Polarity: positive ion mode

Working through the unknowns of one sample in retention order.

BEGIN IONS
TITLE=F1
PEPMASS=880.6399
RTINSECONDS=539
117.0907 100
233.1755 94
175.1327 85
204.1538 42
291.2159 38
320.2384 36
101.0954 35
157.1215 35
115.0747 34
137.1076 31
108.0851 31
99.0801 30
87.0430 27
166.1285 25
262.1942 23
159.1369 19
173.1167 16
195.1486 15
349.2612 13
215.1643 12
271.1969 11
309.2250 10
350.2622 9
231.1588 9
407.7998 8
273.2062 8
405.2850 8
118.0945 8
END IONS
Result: Small ions: 137.1076 C8H13N2+, 117.0907 C6H13O2+, 99.0801 C6H11O+. No confident formula. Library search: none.

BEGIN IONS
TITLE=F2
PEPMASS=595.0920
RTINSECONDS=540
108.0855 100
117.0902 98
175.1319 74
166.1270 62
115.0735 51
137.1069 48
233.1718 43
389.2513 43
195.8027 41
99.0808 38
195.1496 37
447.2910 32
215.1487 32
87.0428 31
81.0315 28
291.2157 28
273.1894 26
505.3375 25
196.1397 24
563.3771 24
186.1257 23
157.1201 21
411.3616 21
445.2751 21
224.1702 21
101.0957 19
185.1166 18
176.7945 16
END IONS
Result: Small ions: 137.1069 C8H13N2+, 99.0808 C6H11O+. No confident formula. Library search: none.

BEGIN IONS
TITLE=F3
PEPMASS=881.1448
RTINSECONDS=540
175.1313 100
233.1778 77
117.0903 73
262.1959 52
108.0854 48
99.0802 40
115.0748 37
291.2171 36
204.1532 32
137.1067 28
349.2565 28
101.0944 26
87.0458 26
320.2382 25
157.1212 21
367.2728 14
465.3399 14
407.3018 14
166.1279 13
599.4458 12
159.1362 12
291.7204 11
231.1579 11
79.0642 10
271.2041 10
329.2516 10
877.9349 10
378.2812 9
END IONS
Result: Small ions: 137.1067 C8H13N2+, 99.0802 C6H11O+. No confident formula. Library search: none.

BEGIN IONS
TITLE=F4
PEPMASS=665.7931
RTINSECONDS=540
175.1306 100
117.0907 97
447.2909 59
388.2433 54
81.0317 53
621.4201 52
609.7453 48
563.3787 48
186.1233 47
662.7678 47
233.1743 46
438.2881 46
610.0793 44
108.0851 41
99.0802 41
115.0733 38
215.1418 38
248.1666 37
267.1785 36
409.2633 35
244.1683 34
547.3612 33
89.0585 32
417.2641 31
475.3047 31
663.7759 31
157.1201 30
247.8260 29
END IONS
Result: Small ions: 117.0907 C6H13O2+, 99.0802 C6H11O+. No confident formula. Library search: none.

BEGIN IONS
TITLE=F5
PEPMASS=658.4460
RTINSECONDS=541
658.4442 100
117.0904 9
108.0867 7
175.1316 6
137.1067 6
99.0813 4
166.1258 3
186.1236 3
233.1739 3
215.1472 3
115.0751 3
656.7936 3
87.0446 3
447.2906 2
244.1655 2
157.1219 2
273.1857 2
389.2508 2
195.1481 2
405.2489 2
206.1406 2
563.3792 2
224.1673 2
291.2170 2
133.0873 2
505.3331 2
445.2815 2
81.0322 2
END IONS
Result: Small ions: 157.1219 C9H17O2+, 137.1067 C8H13N2+, 115.0751 C6H11O2+, 87.0446 C4H7O2+. No confident formula. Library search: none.

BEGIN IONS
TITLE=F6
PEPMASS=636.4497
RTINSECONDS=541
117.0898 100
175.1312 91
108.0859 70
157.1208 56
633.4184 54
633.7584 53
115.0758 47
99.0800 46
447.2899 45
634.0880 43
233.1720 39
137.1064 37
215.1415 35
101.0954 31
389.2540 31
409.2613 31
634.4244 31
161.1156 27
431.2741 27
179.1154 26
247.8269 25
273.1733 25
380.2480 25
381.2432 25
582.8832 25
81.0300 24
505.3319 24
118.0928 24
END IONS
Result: Small ions: 137.1064 C8H13N2+, 115.0758 C6H11O2+. No confident formula. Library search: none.

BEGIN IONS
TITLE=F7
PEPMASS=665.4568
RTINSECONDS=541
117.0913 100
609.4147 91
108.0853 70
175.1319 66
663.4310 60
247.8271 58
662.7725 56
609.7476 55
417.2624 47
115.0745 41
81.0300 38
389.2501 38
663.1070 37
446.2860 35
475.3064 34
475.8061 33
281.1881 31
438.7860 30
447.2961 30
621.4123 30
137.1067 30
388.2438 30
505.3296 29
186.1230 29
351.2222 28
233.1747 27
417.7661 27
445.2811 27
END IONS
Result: Small ions: 137.1067 C8H13N2+, 117.0913 C6H13O2+. No confident formula. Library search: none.

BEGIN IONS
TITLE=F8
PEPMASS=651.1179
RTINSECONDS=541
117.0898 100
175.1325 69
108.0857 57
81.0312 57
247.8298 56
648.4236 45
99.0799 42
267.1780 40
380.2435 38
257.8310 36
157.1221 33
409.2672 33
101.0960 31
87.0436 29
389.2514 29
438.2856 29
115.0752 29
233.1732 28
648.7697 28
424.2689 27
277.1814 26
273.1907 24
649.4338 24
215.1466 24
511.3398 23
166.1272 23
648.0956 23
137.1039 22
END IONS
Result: Small ions: 157.1221 C9H17O2+, 115.0752 C6H11O2+, 101.0960 C6H13O+, 87.0436 C4H7O2+. No confident formula. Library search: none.

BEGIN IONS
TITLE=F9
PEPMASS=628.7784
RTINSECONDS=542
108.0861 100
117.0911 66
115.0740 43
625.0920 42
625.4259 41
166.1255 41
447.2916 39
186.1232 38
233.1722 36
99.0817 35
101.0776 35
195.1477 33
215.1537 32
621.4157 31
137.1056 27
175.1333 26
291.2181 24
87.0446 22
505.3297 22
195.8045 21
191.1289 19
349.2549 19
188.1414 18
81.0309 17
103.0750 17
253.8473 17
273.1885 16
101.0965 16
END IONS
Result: Small ions: 117.0911 C6H13O2+, 101.0965 C6H13O+, 87.0446 C4H7O2+. No confident formula. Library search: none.

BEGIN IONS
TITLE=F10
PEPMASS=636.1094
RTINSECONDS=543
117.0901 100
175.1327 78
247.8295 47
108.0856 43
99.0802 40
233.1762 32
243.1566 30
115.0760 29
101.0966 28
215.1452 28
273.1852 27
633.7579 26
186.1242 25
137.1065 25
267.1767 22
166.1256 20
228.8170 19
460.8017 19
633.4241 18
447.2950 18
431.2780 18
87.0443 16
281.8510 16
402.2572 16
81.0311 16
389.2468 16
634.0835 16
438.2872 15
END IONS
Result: Small ions: 137.1065 C8H13N2+, 101.0966 C6H13O+, 99.0802 C6H11O+, 87.0443 C4H7O2+. No confident formula. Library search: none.

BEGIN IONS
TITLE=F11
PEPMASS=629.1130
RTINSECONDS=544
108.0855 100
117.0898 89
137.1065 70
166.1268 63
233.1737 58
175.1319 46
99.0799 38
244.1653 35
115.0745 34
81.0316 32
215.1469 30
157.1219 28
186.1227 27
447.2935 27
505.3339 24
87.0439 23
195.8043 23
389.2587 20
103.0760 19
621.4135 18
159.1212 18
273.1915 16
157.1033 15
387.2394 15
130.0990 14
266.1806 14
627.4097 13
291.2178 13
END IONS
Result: Small ions: 157.1219 C9H17O2+, 137.1065 C8H13N2+, 87.0439 C4H7O2+. No confident formula. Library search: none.

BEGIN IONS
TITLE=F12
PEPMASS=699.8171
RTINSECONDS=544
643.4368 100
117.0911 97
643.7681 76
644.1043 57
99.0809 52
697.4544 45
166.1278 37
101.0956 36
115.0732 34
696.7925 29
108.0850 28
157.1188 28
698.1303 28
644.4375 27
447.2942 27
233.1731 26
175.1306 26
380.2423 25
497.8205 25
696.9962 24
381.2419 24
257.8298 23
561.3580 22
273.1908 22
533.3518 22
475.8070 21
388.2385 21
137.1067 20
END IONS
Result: Small ions: 137.1067 C8H13N2+, 117.0911 C6H13O2+, 99.0809 C6H11O+. No confident formula. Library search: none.

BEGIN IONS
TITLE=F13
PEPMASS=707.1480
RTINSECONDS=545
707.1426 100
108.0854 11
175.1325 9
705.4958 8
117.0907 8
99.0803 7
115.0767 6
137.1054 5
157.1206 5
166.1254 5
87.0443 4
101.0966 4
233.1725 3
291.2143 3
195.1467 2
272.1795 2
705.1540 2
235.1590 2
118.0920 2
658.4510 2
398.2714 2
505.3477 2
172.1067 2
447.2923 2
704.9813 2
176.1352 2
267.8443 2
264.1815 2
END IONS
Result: Small ions: 117.0907 C6H13O2+, 101.0966 C6H13O+, 99.0803 C6H11O+, 87.0443 C4H7O2+. No confident formula. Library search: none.

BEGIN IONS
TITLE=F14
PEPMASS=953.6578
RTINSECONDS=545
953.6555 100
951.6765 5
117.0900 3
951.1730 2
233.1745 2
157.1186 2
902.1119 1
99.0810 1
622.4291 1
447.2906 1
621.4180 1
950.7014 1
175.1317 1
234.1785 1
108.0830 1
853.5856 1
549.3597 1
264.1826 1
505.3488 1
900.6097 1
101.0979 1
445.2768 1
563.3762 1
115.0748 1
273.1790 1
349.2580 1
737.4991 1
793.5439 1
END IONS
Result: Small ions: 99.0810 C6H11O+. No confident formula. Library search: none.

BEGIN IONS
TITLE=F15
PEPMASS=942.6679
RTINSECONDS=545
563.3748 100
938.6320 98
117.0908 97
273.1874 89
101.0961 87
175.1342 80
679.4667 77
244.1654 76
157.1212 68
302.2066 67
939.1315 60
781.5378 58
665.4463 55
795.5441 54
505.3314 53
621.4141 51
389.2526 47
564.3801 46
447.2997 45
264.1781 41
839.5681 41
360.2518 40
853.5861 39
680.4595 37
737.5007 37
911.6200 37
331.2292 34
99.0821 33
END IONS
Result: Small ions: 117.0908 C6H13O2+, 101.0961 C6H13O+. No confident formula. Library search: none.

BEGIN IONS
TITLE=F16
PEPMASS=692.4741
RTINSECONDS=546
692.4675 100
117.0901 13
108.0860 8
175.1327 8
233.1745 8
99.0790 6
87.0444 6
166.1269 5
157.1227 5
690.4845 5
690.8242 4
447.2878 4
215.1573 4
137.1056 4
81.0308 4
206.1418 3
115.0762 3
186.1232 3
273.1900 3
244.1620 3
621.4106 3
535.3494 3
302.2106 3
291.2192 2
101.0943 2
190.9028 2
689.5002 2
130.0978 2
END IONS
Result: Small ions: 157.1227 C9H17O2+, 87.0444 C4H7O2+. No confident formula. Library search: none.

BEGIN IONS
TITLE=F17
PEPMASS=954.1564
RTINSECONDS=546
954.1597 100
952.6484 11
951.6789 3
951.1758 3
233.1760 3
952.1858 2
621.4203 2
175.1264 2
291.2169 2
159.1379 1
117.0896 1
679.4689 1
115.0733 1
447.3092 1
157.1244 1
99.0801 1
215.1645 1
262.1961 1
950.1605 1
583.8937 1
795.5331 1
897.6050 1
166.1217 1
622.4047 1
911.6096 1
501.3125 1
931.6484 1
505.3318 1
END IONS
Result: Small ions: 159.1379 C9H19O2+, 99.0801 C6H11O+. No confident formula. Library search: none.

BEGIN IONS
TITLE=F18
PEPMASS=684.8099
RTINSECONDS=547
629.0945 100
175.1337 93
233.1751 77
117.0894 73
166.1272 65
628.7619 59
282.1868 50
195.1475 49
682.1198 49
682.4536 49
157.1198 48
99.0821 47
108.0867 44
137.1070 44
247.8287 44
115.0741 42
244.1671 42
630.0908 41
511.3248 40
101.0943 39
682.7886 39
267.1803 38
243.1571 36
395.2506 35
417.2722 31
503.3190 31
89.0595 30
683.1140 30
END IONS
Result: Small ions: 137.1070 C8H13N2+, 89.0595 C4H9O2+. No confident formula. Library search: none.

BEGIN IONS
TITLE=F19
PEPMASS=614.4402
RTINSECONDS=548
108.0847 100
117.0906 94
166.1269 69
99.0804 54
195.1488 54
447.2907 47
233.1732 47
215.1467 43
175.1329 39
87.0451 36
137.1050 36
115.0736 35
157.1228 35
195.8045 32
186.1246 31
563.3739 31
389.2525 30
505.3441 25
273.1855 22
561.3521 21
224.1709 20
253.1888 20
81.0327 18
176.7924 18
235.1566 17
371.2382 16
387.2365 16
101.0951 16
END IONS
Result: Small ions: 117.0906 C6H13O2+, 99.0804 C6H11O+. No confident formula. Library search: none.
